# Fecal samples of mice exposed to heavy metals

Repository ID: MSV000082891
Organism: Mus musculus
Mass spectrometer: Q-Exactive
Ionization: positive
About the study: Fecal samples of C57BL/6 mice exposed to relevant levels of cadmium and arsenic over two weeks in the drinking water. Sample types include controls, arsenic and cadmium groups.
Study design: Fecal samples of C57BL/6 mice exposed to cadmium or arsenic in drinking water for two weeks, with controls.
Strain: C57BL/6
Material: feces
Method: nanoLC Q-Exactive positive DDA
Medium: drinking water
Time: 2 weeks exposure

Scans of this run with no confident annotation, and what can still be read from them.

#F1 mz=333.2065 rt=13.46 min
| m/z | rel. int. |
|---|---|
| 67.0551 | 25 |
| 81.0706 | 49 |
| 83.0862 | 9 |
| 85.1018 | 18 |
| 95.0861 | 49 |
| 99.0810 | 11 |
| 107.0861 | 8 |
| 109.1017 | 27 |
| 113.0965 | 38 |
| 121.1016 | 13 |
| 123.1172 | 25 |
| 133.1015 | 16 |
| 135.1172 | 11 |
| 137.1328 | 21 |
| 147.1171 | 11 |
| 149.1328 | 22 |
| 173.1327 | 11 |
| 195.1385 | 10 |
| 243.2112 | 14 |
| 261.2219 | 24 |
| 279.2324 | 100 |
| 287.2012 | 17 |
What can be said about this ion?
C20H29O4+; most likely C20H28O4 as [M+H]+. No structure assigned.
Peak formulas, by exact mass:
- 287.2012 = C19H27O2+ loss of CH2O2
- 261.2219 = C18H29O+ loss of C2O3
- 243.2112 = C18H27+ loss of C2H2O4
- 195.1385 = C12H19O2+ loss of C8H10O2
- 173.1327 = C13H17+ loss of C7H12O4
- 149.1328 = C11H17+ loss of C9H12O4
- 147.1171 = C11H15+ loss of C9H14O4
- 137.1328 = C10H17+ loss of C10H12O4
- 135.1172 = C10H15+ loss of C10H14O4
- 133.1015 = C10H13+
- 123.1172 = C9H15+
- 121.1016 = C9H13+
- 113.0965 = C7H13O+
- 109.1017 = C8H13+
- 107.0861 = C8H11+
- 99.0810 = C6H11O+
- 95.0861 = C7H11+
- 85.1018 = C6H13+
- 83.0862 = C6H11+
- 81.0706 = C6H9+
- 67.0551 = C5H7+
Chance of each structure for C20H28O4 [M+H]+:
- Gibberellin A12, C=C1CC23CC1CCC2C1(C)CCCC(C)(C(=O)O)C1C3C(=O)O: 0.09
- pinusolidic acid, C=C1CCC2C(C)(C(=O)O)CCCC2(C)C1CCC1=CCOC1=O: 0.03
- other: 0.88

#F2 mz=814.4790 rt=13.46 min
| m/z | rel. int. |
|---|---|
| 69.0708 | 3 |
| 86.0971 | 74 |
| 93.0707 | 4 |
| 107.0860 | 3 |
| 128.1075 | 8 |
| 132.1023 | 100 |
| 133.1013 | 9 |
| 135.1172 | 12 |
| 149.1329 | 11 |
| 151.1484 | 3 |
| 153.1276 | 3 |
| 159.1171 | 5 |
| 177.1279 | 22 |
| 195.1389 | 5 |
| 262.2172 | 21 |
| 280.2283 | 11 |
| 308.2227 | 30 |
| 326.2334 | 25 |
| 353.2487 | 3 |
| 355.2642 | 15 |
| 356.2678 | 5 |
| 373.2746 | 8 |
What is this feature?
Small ions: 149.1329 C11H17+, 135.1172 C10H15+, 133.1013 C10H13+, 128.1075 C7H14NO+, 86.0971 C5H12N+. No confident formula. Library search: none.

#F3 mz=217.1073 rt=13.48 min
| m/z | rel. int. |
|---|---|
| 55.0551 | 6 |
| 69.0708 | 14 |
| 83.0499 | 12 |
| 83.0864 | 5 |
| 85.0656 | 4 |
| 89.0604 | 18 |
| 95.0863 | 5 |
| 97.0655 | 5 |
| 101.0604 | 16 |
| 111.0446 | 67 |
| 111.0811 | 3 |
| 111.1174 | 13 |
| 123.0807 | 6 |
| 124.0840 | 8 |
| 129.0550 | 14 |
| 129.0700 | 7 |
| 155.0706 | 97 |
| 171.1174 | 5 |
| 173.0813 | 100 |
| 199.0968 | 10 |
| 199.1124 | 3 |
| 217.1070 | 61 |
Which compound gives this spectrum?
[M+H]+ of C10H16O5; best candidate, uncertain: Lactone G (AA-DEG), O=C1CCCCC(=O)OCCOCCO1.
Peak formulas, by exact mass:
- 217.1070 = precursor
- 199.0968 = C10H15O4+ loss of H2O
- 173.0813 = C8H13O4+ loss of C2H4O
- 155.0706 = C8H11O3+ loss of C2H6O2
- 129.0550 = C6H9O3+ loss of C4H8O2
- 123.0807 = C8H11O+ loss of C2H6O4
- 111.1174 = C8H15+ loss of C2H2O5
- 111.0446 = C6H7O2+ loss of C4H10O3
- 101.0604 = C5H9O2+ loss of C5H8O3
- 97.0655 = C6H9O+ loss of C4H8O4
- 95.0863 = C7H11+ loss of C3H6O5
- 89.0604 = C4H9O2+ loss of C6H8O3
- 85.0656 = C5H9O+ loss of C5H8O4
- 83.0864 = C6H11+ loss of C4H6O5
- 83.0499 = C5H7O+ loss of C5H10O4
- 69.0708 = C5H9+ loss of C5H8O5
- 55.0551 = C4H7+ loss of C6H10O5
Chance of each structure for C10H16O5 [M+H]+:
- Lactone G (AA-DEG), O=C1CCCCC(=O)OCCOCCO1: 0.60
- other: 0.40

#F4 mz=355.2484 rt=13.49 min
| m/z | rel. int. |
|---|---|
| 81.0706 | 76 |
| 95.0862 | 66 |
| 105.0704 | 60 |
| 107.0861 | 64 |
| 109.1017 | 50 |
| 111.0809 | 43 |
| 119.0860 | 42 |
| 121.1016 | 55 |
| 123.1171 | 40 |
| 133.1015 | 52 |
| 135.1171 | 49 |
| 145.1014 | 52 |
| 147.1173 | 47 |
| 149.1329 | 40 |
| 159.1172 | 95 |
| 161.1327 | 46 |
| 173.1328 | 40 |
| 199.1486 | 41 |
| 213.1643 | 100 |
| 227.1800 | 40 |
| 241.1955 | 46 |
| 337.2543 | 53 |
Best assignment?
Ion formula C20H35O5+; adduct and structure open. A better scan would help confirm this.
Peak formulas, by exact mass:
- 241.1955 = C18H25+ loss of C2H10O5
- 227.1800 = C17H23+ loss of C3H12O5
- 173.1328 = C13H17+ loss of C7H18O5
- 161.1327 = C12H17+ loss of C8H18O5
- 159.1172 = C12H15+ loss of C8H20O5
- 149.1329 = C11H17+
- 147.1173 = C11H15+
- 145.1014 = C11H13+
- 135.1171 = C10H15+
- 133.1015 = C10H13+
- 123.1171 = C9H15+
- 121.1016 = C9H13+
- 119.0860 = C9H11+
- 111.0809 = C7H11O+
- 109.1017 = C8H13+
- 107.0861 = C8H11+
- 105.0704 = C8H9+
- 95.0862 = C7H11+
- 81.0706 = C6H9+

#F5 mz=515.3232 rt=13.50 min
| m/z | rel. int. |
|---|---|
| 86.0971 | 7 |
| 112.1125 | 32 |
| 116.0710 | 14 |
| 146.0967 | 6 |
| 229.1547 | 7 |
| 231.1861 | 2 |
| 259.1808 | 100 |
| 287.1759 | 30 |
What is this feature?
C28H43N4O5+; most likely C28H42N4O5 as [M+H]+. No structure assigned.
Peak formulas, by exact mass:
- 287.1759 = C17H23N2O2+
- 259.1808 = C16H23N2O+
- 229.1547 = C11H21N2O3+
- 146.0967 = C10H12N+
- 116.0710 = C5H10NO2+
- 112.1125 = C7H14N+
- 86.0971 = C5H12N+

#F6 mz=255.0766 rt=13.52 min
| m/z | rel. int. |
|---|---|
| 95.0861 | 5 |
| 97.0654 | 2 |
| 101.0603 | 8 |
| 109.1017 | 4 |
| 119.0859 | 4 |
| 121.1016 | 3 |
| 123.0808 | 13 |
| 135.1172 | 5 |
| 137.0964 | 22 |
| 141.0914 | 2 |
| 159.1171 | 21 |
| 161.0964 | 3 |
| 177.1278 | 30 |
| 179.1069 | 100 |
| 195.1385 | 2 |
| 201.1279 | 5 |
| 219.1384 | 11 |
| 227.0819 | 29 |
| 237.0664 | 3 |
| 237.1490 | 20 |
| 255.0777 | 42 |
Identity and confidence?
Tentative composition C14H11N2O3+. The call may need more than this one scan. Much of the strong signal is not assigned to this ion.

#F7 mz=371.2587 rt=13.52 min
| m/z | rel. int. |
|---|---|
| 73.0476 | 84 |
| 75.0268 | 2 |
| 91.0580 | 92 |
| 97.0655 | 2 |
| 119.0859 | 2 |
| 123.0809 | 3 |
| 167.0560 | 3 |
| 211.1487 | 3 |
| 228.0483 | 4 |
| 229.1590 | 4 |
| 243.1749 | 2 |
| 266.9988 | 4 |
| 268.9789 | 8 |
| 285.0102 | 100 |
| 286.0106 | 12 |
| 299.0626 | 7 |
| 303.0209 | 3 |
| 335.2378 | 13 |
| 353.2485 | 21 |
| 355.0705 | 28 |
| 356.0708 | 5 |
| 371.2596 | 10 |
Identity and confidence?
Likely siloxane background ion.

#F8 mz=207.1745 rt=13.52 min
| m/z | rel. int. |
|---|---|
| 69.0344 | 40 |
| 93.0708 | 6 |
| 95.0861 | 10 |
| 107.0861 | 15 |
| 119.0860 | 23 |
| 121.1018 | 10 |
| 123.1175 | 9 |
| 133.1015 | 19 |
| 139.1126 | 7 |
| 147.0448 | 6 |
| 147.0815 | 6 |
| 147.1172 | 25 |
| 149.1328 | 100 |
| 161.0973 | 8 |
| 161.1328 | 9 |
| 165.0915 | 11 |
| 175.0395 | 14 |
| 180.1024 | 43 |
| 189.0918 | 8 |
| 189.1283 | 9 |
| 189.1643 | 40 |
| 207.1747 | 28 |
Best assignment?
C14H23O+; most likely C14H22O as [M+H]+. No structure assigned.
Peak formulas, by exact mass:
- 207.1747 = precursor
- 189.1643 = C14H21+ loss of H2O
- 161.1328 = C12H17+ loss of C2H6O
- 149.1328 = C11H17+ loss of C3H6O
- 147.1172 = C11H15+ loss of C3H8O
- 139.1126 = C9H15O+ loss of C5H8
- 133.1015 = C10H13+ loss of C4H10O
- 123.1175 = C9H15+ loss of C5H8O
- 121.1018 = C9H13+ loss of C5H10O
- 119.0860 = C9H11+ loss of C5H12O
- 107.0861 = C8H11+ loss of C6H12O
- 95.0861 = C7H11+ loss of C7H12O
- 93.0708 = C7H9+ loss of C7H14O
- 69.0344 = C4H5O+ loss of C10H18
Chance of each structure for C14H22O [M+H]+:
- alpha-Irone, CC(=O)C=CC1C(C)=CCC(C)C1(C)C: 0.19
- CCC1=CCCC(C)(C)C1C=CC(C)=O: 0.04
- 4-(2,6,6-trimethylcyclohexen-1-yl)pent-3-en-2-one, CC(=O)C=C(C)C1=C(C)CCCC1(C)C: 0.03
- other: 0.74
